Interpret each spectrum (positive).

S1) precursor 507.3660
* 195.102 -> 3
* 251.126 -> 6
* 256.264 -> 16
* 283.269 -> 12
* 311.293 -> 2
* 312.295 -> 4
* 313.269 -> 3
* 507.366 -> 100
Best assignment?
Best ion formula, uncertain: C28H52NaO6+. The call may need more than this one scan. It comes off at 578 s.

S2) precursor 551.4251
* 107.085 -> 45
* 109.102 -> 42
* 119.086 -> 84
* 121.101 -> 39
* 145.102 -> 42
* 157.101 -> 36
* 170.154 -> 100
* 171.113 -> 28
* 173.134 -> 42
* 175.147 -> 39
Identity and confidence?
Best ion formula, uncertain: C40H55O+. It comes off at 583 s.

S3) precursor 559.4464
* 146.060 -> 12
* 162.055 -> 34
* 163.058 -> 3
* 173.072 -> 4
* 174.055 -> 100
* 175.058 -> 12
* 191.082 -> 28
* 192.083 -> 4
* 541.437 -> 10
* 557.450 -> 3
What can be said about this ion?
C34H59N2O4+; most likely C34H58N2O4 as [M+H]+. No structure assigned. (p = 0.77). It comes off at 599 s.
Fragment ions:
- 541.437 C34H57N2O3+ (loss of H2O)
- 191.082 C10H11N2O2+
- 174.055 C10H8NO2+
- 162.055 C9H8NO2+
- 146.060 C9H8NO+
Chance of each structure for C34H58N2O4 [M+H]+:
- CCCCCCCCCCCCCCCCCCCCCCCC(=O)NCCC1(O)C(=O)Nc2ccc(O)cc21 (in silico), p=17%
- none of these, p=83%

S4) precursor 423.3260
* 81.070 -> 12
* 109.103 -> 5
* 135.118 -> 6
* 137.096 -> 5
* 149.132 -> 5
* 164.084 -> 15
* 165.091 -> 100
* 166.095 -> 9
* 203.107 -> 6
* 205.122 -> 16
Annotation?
Best ion formula, uncertain: C29H43O2+. (p = 0.69). It comes off at 609 s.
Fragment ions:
- 205.122 C13H17O2+
- 203.107 C13H15O2+
- 165.091 C10H13O2+
- 164.084 C10H12O2+•
- 149.132 C11H17+
- 137.096 C9H13O+
- 81.070 C6H9+
Chance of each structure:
- Vatiquinone, CC(C)=CCCC(C)=CCCC(C)=CCCC(C)(O)CCC1=C(C)C(=O)C(C)=C(C)C1=O as [M+H-H2O]+, p=7%
- CC(C=CC1C(C)CCCC1(C)C)=CC=CC1(C)CCc2c(C)c(O)c(C)c(C)c2O1 as [M+H]+, p=6%
- CC(C)=CCCC(C)=CCCC(C)=CC=CC1(C)CCc2c(C)c(O)c(C)c(C)c2O1 as [M+H]+ (in silico), p=4%
- none of these, p=83%

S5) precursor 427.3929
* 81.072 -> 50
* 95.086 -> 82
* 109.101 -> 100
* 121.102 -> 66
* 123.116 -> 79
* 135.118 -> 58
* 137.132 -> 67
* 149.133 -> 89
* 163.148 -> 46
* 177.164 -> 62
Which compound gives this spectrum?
Ion formula C30H51O+; adduct and structure open. This scan alone may not settle the call. (p = 0.98). It comes off at 611 s.
Fragment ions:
- 177.164 C13H21+
- 163.148 C12H19+
- 149.133 C11H17+
- 137.132 C10H17+
- 135.118 C10H15+
- 123.116 C9H15+
- 121.102 C9H13+
- 109.101 C8H13+
- 95.086 C7H11+

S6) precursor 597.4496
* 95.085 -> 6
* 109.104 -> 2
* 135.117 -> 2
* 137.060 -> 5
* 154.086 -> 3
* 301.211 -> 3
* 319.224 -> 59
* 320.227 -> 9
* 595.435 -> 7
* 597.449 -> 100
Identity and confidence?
Best ion formula, uncertain: C36H62NaO5+. (p = 0.64). It comes off at 615 s.
Fragment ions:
- 597.449 C36H62NaO5+ (precursor)
- 319.224 C18H32NaO3+
- 137.060 C8H9O2+
- 135.117 C10H15+
- 95.085 C7H11+
Chance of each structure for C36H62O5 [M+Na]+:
- CCC=CCC=CCC(O)CCCCCCCCC(=O)OC(CC=CCC=CCC)CCCCCCCCC(=O)O, p=10%
- CCC=CCCC(O)CC=CCCCCCCCC(=O)OC(CC=CCCCCCCCC(=O)O)CCC=CCC, p=5%
- none of these, p=85%

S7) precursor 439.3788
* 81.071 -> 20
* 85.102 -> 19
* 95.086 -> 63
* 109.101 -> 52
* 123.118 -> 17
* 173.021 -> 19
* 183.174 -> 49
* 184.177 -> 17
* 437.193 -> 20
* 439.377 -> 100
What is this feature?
Formula candidates: C27H51O4+ (49% of fragment height). The first would be C27H50O4 as [M+H]+. Under C27H51O4+: assigned ions: 183.174 C12H23O+, 109.101 C8H13+, 95.086 C7H11+, 85.102 C6H13+. It comes off at 623 s.

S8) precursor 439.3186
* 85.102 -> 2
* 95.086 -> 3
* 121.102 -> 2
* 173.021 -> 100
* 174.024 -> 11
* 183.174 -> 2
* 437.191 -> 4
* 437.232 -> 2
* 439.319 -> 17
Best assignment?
Best ion formula, uncertain: C27H44NaO3+. (p = 0.50). It comes off at 627 s.
Fragment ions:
- 439.319 C27H44NaO3+ (precursor)
- 173.021 C8H6NaO3+

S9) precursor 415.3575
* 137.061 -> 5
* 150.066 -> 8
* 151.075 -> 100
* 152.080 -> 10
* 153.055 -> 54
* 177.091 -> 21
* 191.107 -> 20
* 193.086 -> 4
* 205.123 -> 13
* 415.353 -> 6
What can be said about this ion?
Best ion formula, uncertain: C28H47O2+. (p = 0.60). It comes off at 627 s.
Fragment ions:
- 415.353 C28H47O2+ (precursor)
- 205.123 C13H17O2+
- 191.107 C12H15O2+
- 177.091 C11H13O2+
- 151.075 C9H11O2+
- 137.061 C8H9O2+
Chance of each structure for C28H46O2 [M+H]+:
- CC(C)=CCCC(C)CCCC(C)CCCC1(C)CCc2c(C)c(O)cc(C)c2O1, p=19%
- CC(C)=CCCC(C)CCCC(C)CCCC1(C)CCc2cc(O)c(C)c(C)c2O1, p=18%
- none of these, p=63%

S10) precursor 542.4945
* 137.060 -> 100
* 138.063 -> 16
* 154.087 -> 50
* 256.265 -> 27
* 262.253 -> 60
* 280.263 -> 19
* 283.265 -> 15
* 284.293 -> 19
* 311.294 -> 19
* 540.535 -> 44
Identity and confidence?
Best ion formula, uncertain: C36H64NO2+. (p = 0.90). It comes off at 642 s.
Fragment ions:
- 311.294 C20H39O2+
- 280.263 C18H34NO+
- 262.253 C18H32N+
- 154.087 C8H12NO2+
- 137.060 C8H9O2+

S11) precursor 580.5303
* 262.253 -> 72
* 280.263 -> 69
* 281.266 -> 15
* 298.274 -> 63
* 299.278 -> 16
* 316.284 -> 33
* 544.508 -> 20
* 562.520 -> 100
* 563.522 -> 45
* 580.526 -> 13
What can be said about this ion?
A weak lead: Cer 36:2;O3, C36H69NO4, [M+H]+. (p = 0.51). It comes off at 644 s.
Fragment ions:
- 580.526 C36H70NO4+ (precursor)
- 562.520 C36H68NO3+ (loss of H2O)
- 544.508 C36H66NO2+ (loss of 2 H2O)
- 316.284 C18H38NO3+
- 298.274 C18H36NO2+
- 280.263 C18H34NO+
- 262.253 C18H32N+

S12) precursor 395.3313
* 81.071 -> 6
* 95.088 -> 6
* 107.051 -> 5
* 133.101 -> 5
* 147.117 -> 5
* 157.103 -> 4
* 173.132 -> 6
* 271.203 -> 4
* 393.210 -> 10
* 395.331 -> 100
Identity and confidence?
Low-mass fragments fit 173.132 C13H17+, 147.117 C11H15+, 133.101 C10H13+. It comes off at 645 s.

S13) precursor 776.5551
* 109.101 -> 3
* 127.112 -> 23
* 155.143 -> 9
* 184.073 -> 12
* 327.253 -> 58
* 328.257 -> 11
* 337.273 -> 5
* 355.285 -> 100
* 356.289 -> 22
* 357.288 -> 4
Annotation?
Low-mass fragments fit 155.143 C10H19O+, 127.112 C8H15O+. It comes off at 647 s.

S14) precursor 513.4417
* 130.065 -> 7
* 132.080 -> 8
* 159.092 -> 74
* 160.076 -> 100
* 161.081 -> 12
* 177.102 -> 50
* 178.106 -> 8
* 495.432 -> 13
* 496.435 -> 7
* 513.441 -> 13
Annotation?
[M+H]+ of C33H56N2O2; probably N-[2-(5-hydroxy-1H-indol-3-yl)ethyl]tricosanamide, CCCCCCCCCCCCCCCCCCCCCCC(=O)NCCc1c[nH]c2ccc(O)cc12 or a near isomer. Likely class: Indoles and derivatives. (p = 0.73). It comes off at 650 s.
Fragment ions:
- 513.441 C33H57N2O2+ (precursor)
- 495.432 C33H55N2O+ (loss of H2O)
- 177.102 C10H13N2O+
- 160.076 C10H10NO+
- 159.092 C10H11N2+
- 132.080 C9H10N+
- 130.065 C9H8N+
Chance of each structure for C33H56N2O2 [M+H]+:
- N-[2-(5-hydroxy-1H-indol-3-yl)ethyl]tricosanamide, CCCCCCCCCCCCCCCCCCCCCCC(=O)NCCc1c[nH]c2ccc(O)cc12, p=73%
- none of these, p=27%

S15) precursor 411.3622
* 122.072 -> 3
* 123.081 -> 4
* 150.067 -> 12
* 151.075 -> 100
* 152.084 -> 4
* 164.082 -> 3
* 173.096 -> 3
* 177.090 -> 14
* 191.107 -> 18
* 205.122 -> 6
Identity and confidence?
Best ion formula, uncertain: C29H47O+. This ion alone may not settle the call. Much of the strong signal is not assigned to this ion. It comes off at 653 s.

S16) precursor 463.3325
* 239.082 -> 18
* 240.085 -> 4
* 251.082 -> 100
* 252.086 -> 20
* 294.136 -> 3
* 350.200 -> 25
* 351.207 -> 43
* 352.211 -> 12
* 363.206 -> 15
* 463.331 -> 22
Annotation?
Tentatively 1,4-bis(octylamino)anthracene-9,10-dione, CCCCCCCCNc1ccc(NCCCCCCCC)c2c1C(=O)c1ccccc1C2=O or a related isomer (C30H42N2O2, [M+H]+). (p = 0.52). It comes off at 654 s.
Fragment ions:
- 463.331 C30H43N2O2+ (precursor)
- 363.206 C23H27N2O2+
- 351.207 C22H27N2O2+
- 350.200 C22H26N2O2+•
- 251.082 C15H11N2O2+
- 239.082 C14H11N2O2+
Chance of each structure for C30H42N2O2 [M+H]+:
- 1,4-bis(octylamino)anthracene-9,10-dione, CCCCCCCCNc1ccc(NCCCCCCCC)c2c1C(=O)c1ccccc1C2=O, p=26%
- 1,4-bis(2-ethylhexylamino)anthracene-9,10-dione, CCCCC(CC)CNc1ccc(NCC(CC)CCCC)c2c1C(=O)c1ccccc1C2=O, p=26%
- none of these, p=48%

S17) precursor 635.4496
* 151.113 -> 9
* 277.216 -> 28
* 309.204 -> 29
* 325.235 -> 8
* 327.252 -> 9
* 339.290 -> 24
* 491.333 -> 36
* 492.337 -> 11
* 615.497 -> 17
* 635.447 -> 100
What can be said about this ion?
Tentatively CCCCCCCCC(O)C(O)CCC(O)C1CCC(C(O)CCCCCCCCCCC(O)CC2=CC(C)OC2=O)O1 or a related isomer (C35H64O8, [M+Na]+). (p = 0.50). It comes off at 656 s.
Fragment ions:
- 635.447 C35H64NaO8+ (precursor)
- 491.333 C27H48NaO6+
- 339.290 C21H39O3+
- 327.252 C19H35O4+
- 325.235 C17H34NaO4+
- 309.204 C16H30NaO4+
- 277.216 C18H29O2+
- 151.113 C10H15O+

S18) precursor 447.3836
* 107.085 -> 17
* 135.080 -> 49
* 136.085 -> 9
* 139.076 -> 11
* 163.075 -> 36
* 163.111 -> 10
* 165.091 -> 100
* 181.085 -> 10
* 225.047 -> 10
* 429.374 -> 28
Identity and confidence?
C29H51O3+; most likely C29H50O3 as [M+H]+. No structure assigned. (p = 0.85). It comes off at 660 s.
Fragment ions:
- 429.374 C29H49O2+ (loss of H2O)
- 181.085 C10H13O3+
- 165.091 C10H13O2+
- 163.075 C10H11O2+
- 139.076 C8H11O2+
- 135.080 C9H11O+
- 107.085 C8H11+
Chance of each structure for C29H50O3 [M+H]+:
- Tocopherylquinone, CC1=C(C)C(=O)C(CCC(C)(O)CCCC(C)CCCC(C)CCCC(C)C)=C(C)C1=O, p=50%
- CC1=C(C)C(=O)C2(CCC(C)CCCC(C)CCCC(C)CCCC(C)C)OC2(C)C1=O, p=6%
- CC1=C(C)C2=C(CCC(C)(CCCC(C)CCCC(C)CCCC(C)C)O2)C(C)(O)C1=O, p=6%
- Cc1c(O)c(C)c2c(c1CO)OC(C)(CCCC(C)CCCC(C)CCCC(C)C)CC2, p=5%
- CC1=C(C)C(C)(O)C(=O)C2=C1OC(C)(CCCC(C)CCCC(C)CCCC(C)C)CC2, p=4%
- none of these, p=29%

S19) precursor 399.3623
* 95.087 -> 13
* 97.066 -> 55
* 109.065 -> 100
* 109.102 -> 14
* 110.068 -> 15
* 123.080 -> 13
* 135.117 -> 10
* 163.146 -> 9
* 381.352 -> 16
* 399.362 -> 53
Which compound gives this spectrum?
Tentatively campest-4-en-3-one, CC(C)C(C)CCC(C)C1CCC2C3CCC4=CC(=O)CCC4(C)C3CCC12C (C28H46O, [M+H]+). (p = 0.68). It comes off at 664 s.
Fragment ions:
- 399.362 C28H47O+ (precursor)
- 381.352 C28H45+ (loss of H2O)
- 135.117 C10H15+
- 123.080 C8H11O+
- 109.102 C8H13+
- 109.065 C7H9O+
- 97.066 C6H9O+
Chance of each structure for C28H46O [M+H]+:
- campest-4-en-3-one, CC(C)C(C)CCC(C)C1CCC2C3CCC4=CC(=O)CCC4(C)C3CCC12C, p=68%
- CCC(C)CCCC(C)C1CCC2C3CCC4=CC(=O)CCC4(C)C3CCC12C, p=3%
- none of these, p=29%

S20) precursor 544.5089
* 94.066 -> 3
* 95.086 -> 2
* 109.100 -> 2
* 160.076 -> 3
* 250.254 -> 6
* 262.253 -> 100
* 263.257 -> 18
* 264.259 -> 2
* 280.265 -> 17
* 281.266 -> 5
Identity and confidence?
Best ion formula, uncertain: C36H66NO2+. This ion alone may not settle the call. (p = 0.54). It comes off at 665 s.
Fragment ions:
- 280.265 C18H34NO+
- 262.253 C18H32N+
- 250.254 C17H32N+

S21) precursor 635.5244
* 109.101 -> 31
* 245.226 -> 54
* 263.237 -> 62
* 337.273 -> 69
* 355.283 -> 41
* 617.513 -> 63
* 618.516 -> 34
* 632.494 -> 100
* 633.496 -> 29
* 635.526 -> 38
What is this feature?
Ion formula C39H71O6+; adduct and structure open. (p = 0.99). It comes off at 668 s.
Fragment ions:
- 635.526 C39H71O6+ (precursor)
- 617.513 C39H69O5+ (loss of H2O)
- 355.283 C21H39O4+
- 337.273 C21H37O3+
- 263.237 C18H31O+
- 245.226 C18H29+
- 109.101 C8H13+

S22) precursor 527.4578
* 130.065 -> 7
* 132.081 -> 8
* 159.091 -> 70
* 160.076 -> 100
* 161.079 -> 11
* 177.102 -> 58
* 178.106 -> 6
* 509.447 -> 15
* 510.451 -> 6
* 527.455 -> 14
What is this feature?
[M+H]+ of C34H58N2O2; probably N-lignoceroyl-5-hydroxytryptamide, CCCCCCCCCCCCCCCCCCCCCCCC(=O)NCCc1c[nH]c2ccc(O)cc12 or a near isomer. Likely class: Indoles and derivatives. (p = 0.79). It comes off at 669 s.
Fragment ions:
- 527.455 C34H59N2O2+ (precursor)
- 509.447 C34H57N2O+ (loss of H2O)
- 177.102 C10H13N2O+
- 160.076 C10H10NO+
- 159.091 C10H11N2+
- 132.081 C9H10N+
- 130.065 C9H8N+
Chance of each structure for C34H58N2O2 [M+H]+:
- N-lignoceroyl-5-hydroxytryptamide, CCCCCCCCCCCCCCCCCCCCCCCC(=O)NCCc1c[nH]c2ccc(O)cc12, p=79%
- none of these, p=21%

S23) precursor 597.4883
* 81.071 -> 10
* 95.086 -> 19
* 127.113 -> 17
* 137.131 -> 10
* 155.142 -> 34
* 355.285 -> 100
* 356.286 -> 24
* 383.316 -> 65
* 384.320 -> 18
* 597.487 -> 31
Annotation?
Best ion formula, uncertain: C39H65O4+. (p = 0.65). It comes off at 673 s.
Fragment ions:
- 597.487 C39H65O4+ (precursor)
- 383.316 C23H43O4+
- 355.285 C21H39O4+
- 155.142 C10H19O+
- 95.086 C7H11+
- 81.071 C6H9+

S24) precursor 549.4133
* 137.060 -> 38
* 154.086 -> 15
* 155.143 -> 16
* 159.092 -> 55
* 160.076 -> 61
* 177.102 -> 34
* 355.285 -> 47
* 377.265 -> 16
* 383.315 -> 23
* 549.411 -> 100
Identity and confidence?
Ion formula C31H58NaO6+; adduct and structure open. This scan alone may not settle the call. It comes off at 674 s.

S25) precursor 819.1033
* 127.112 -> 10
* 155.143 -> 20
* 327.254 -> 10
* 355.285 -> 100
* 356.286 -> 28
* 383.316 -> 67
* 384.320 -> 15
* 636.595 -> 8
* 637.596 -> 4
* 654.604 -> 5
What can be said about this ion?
Low-mass fragments fit 155.143 C10H19O+, 127.112 C8H15O+. It comes off at 674 s.

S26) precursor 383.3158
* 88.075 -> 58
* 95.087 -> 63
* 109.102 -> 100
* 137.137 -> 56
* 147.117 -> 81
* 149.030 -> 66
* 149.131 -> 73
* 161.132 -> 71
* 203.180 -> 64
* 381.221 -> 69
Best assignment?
Best ion formula, uncertain: C23H43O4+. It comes off at 676 s.

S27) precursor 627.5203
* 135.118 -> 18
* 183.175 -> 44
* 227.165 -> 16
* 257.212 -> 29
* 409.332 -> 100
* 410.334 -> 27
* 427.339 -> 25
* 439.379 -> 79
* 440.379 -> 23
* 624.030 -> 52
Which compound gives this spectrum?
Best ion formula, uncertain: C37H71O7+. It comes off at 677 s.
Fragment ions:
- 439.379 C27H51O4+
- 409.332 C25H45O4+
- 257.212 C15H29O3+
- 227.165 C13H23O3+
- 183.175 C12H23O+

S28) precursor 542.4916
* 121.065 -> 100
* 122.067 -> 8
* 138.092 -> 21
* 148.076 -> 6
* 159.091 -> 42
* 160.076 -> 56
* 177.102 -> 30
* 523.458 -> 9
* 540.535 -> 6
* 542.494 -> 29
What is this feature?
Best ion formula, uncertain: C34H65NNaO2+. This ion alone may not settle the call. It comes off at 682 s.

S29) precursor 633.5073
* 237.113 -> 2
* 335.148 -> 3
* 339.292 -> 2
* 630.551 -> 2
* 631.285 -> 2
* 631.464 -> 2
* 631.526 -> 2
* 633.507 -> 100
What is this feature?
Best ion formula, uncertain: C37H70NaO6+. This scan alone may not settle the call. It comes off at 690 s.

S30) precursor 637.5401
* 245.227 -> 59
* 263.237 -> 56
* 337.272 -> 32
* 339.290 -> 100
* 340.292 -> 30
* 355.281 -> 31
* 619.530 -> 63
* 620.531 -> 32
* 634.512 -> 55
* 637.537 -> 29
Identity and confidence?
Best ion formula, uncertain: C39H73O6+. It comes off at 692 s.
Fragment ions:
- 637.537 C39H73O6+ (precursor)
- 619.530 C39H71O5+ (loss of H2O)
- 339.290 C21H39O3+
- 263.237 C18H31O+
- 245.227 C18H29+

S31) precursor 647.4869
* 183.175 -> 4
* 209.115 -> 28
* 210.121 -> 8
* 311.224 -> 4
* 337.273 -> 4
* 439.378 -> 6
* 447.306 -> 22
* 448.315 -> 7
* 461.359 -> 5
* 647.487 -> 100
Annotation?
No confident match or formula. It comes off at 692 s.

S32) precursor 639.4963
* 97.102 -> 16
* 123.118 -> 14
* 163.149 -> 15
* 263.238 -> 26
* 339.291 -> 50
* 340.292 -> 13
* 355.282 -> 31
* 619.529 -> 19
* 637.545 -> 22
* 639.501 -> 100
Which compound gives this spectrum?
Best ion formula, uncertain: C41H67O5+. This scan alone may not settle the call. It comes off at 696 s.

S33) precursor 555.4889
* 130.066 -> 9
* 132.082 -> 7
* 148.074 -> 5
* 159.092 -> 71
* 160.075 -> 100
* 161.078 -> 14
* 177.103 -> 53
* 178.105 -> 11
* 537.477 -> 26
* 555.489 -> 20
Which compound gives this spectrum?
Precursor loses H2O to 537.477. Low-mass fragments fit 159.092 C10H11N2+, 130.066 C9H8N+. Possible markers: 159.092 (tryptophan immonium). It comes off at 704 s.

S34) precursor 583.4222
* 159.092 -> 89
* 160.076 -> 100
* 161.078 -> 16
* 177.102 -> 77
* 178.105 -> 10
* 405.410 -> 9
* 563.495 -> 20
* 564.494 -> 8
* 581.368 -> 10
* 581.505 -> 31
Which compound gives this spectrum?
Best ion formula, uncertain: C34H55N4O4+. (p = 0.75). It comes off at 706 s.
Fragment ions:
- 177.102 C10H13N2O+
- 160.076 C10H10NO+
- 159.092 C10H11N2+

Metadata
Source given for the study: food metagenome
Mass spectrometer: maXis
Preparation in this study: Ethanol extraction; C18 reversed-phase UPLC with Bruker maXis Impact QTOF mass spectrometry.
Extract: ethanol
Material: food
Method: C18 RP-UPLC, Bruker maXis Impact QTOF
Title: ONR - Human Diet - QTOF
